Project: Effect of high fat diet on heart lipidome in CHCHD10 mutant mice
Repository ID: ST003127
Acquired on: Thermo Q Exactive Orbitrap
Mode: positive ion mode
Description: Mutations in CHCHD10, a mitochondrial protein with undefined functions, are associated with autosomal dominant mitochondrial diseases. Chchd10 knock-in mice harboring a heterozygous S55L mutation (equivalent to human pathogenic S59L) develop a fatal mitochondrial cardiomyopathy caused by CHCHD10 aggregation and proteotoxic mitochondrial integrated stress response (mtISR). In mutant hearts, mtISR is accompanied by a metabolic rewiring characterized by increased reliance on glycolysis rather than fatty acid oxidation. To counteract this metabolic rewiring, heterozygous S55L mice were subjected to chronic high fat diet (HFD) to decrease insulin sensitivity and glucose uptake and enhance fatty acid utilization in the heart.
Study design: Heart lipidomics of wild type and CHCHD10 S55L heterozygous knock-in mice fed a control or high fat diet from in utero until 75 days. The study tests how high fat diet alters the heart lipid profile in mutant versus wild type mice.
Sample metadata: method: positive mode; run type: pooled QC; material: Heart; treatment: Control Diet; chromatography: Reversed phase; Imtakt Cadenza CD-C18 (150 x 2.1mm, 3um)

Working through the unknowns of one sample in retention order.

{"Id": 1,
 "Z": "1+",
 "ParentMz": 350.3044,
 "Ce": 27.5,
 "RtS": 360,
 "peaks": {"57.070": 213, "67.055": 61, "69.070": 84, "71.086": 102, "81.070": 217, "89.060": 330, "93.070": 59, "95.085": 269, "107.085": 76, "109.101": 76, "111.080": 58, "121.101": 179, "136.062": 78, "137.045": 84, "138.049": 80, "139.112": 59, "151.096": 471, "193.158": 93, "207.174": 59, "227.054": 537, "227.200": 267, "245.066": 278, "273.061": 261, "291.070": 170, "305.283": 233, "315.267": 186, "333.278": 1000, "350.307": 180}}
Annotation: Best ion formula, uncertain: C22H40NO2+.
Assigned peaks: 57.070 C4H9+; 67.055 C5H7+; 69.070 C5H9+; 71.086 C5H11+; 81.070 C6H9+; 93.070 C7H9+; 95.085 C7H11+; 107.085 C8H11+; 109.101 C8H13+; 111.080 C7H11O+; 121.101 C9H13+; 139.112 C9H15O+; 193.158 C13H21O+; 207.174 C14H23O+; 227.200 C14H27O2+; 305.283 C21H37O+; 333.278 C22H37O2+; 350.307 precursor

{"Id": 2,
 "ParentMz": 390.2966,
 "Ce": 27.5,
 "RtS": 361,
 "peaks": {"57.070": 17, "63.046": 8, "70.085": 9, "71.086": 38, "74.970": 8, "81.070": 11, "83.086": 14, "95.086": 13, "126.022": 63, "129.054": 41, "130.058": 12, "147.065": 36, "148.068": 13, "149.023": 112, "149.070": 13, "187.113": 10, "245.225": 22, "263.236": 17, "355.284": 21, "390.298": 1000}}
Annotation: Ion formula C22H41NNaO3+; adduct and structure open. This ion alone may not settle the call.

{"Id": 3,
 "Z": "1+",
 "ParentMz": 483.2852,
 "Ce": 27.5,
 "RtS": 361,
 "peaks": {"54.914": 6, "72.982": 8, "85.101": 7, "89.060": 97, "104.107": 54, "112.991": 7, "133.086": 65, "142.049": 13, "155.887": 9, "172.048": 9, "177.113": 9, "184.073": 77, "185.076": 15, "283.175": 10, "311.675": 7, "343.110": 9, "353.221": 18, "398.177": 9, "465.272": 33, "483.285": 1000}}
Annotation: Low-mass fragments fit 142.049 C6H8NO3+, 133.086 C6H13O3+, 104.107 C5H14NO+, 89.060 C4H9O2+, 85.101 C6H13+. Possible markers: 133.086 (polyethylene glycol unit), 104.107 (choline), 89.060 (polyethylene glycol unit).

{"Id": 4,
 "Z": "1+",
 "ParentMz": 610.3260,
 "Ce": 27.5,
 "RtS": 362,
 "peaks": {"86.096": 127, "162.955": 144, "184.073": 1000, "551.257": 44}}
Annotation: Likely the lipid LPC 22:4 (C30H54NO7P, [M+K]+). This ion alone may not settle the call.
Assigned peaks: 86.096 C5H12N+; 162.955 C2H5KO4P+

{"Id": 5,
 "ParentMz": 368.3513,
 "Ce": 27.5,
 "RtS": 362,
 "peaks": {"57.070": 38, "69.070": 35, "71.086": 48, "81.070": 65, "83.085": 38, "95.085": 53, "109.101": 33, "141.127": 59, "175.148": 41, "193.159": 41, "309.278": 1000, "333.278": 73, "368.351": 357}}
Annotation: Tentatively the lipid FA 18:1 ester of choline (C23H46NO2, [M]+). The spectrum may be mixed.
Assigned peaks: 71.086 C5H11+; 81.070 C6H9+; 95.085 C7H11+; 141.127 C9H17O+; 175.148 C13H19+; 193.159 C13H21O+; 309.278 C20H37O2+; 368.351 precursor

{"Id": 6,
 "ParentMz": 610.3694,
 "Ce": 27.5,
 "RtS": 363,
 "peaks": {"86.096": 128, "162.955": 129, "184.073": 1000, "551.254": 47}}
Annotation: Ion C29H57NO10P+, likely [M+H]+ of C29H56NO10P; structure open. Class: Glycerophospholipids. The spectrum may be mixed.
Assigned peaks: 86.096 C5H12N+

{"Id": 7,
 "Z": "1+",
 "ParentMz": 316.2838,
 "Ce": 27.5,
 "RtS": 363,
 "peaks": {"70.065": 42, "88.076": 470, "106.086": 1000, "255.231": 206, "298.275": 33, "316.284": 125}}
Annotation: [M+H]+ of C18H37NO3; probably N,N-bis(2-hydroxyethyl)tetradecanamide, CCCCCCCCCCCCCC(=O)N(CCO)CCO or a near isomer. Class: Fatty Acyls.
Assigned peaks: 70.065 C4H8N+; 88.076 C4H10NO+; 106.086 C4H12NO2+; 255.231 C16H31O2+; 316.284 precursor
Candidates for C18H37NO3 [M+H]+, with the chance of each: N,N-bis(2-hydroxyethyl)tetradecanamide, CCCCCCCCCCCCCC(=O)N(CCO)CCO (73%); other (27%)

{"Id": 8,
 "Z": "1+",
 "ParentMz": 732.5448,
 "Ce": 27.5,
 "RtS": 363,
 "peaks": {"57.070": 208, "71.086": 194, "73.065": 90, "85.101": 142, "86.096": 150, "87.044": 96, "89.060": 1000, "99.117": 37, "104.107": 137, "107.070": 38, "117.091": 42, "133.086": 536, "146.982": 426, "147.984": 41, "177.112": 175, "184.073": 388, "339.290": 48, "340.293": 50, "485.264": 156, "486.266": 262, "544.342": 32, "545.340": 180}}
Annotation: Low-mass fragments fit 133.086 C6H13O3+, 104.107 C5H14NO+, 89.060 C4H9O2+, 87.044 C4H7O2+, 86.096 C5H12N+, 85.101 C6H13+, 73.065 C4H9O+, 71.086 C5H11+, 57.070 C4H9+. Possible markers: 133.086 (polyethylene glycol unit), 89.060 (polyethylene glycol unit).

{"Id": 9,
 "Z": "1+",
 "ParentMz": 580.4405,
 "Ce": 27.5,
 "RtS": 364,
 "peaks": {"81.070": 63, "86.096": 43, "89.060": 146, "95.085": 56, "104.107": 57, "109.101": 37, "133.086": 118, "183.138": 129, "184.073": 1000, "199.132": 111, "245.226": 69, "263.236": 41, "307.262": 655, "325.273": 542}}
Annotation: Low-mass fragments fit 133.086 C6H13O3+, 104.107 C5H14NO+, 95.085 C7H11+, 89.060 C4H9O2+, 81.070 C6H9+.

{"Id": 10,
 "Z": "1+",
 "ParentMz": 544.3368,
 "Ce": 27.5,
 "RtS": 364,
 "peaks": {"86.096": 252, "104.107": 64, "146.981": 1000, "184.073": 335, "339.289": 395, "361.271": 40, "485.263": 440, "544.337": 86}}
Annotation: Likely the lipid LPC 18:1 (C26H52NO7P, [M+Na]+).
Assigned peaks: 86.096 C5H12N+; 104.107 C5H14NO+; 146.981 C2H5NaO4P+; 339.289 C21H39O3+; 485.263 C23H43NaO7P+; 544.337 precursor

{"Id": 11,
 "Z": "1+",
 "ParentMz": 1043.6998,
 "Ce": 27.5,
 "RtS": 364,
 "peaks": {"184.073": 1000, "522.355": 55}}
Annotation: Best ion formula, uncertain: C52H105N2O14P2+.

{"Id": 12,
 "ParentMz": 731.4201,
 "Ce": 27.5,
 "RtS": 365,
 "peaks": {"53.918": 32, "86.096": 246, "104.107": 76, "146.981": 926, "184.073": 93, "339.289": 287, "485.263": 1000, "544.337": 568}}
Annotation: Low-mass fragments fit 104.107 C5H14NO+, 86.096 C5H12N+.

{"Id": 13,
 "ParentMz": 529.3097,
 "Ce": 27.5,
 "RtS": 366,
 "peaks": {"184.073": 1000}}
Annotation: Tentatively the lipid LPE 22:5 (C27H46NO7P, [M+H]+). What was isolated is the M+1 isotope of that ion. The spectrum may be mixed.

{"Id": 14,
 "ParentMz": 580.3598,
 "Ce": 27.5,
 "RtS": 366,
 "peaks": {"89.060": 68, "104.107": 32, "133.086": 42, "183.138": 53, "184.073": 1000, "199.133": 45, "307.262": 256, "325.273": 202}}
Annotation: Ion C28H55NO9P+, likely [M+H]+ of C28H54NO9P; structure open. This scan alone may not settle the call. The spectrum may be mixed.
Assigned peaks: 89.060 C4H9O2+; 133.086 C6H13O3+; 183.138 C11H19O2+; 199.133 C11H19O3+; 307.262 C20H35O2+; 325.273 C20H37O3+

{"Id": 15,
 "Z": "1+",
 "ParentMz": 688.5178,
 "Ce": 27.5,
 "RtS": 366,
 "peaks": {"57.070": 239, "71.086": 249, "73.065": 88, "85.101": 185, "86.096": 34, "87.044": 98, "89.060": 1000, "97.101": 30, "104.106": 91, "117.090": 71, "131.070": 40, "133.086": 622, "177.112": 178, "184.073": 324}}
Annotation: Low-mass fragments fit 133.086 C6H13O3+, 104.106 C5H14NO+, 89.060 C4H9O2+, 87.044 C4H7O2+, 85.101 C6H13+, 73.065 C4H9O+, 71.086 C5H11+, 57.070 C4H9+. Possible markers: 133.086 (polyethylene glycol unit), 89.060 (polyethylene glycol unit).

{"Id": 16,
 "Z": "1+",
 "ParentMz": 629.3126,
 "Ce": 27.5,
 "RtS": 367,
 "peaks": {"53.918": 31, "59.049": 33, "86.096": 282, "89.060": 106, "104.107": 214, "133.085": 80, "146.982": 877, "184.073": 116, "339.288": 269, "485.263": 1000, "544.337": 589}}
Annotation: Low-mass fragments fit 104.107 C5H14NO+, 89.060 C4H9O2+, 86.096 C5H12N+. Possible markers: 104.107 (choline).

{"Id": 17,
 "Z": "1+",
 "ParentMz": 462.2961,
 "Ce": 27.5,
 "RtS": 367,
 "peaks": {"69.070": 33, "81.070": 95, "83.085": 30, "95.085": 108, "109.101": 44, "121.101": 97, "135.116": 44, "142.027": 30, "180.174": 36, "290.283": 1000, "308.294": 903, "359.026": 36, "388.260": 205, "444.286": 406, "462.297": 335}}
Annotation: Likely the lipid LPE O-18:3 (C23H44NO6P, [M+H]+).
Assigned peaks: 81.070 C6H9+; 95.085 C7H11+; 109.101 C8H13+; 121.101 C9H13+; 135.116 C10H15+; 290.283 C20H36N+; 308.294 C20H38NO+; 388.260 C20H39NO4P+; 444.286 C23H43NO5P+; 462.297 precursor

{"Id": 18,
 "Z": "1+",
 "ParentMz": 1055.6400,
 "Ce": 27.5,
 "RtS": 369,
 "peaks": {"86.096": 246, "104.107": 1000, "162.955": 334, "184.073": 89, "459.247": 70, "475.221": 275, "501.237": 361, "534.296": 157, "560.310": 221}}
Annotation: Low-mass fragments fit 104.107 C5H14NO+, 86.096 C5H12N+. Possible markers: 104.107 (choline).

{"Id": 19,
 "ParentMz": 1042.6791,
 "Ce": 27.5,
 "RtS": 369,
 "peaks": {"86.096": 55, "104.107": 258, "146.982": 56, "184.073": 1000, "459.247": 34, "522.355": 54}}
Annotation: Low-mass fragments fit 104.107 C5H14NO+, 86.096 C5H12N+. Possible markers: 104.107 (choline).
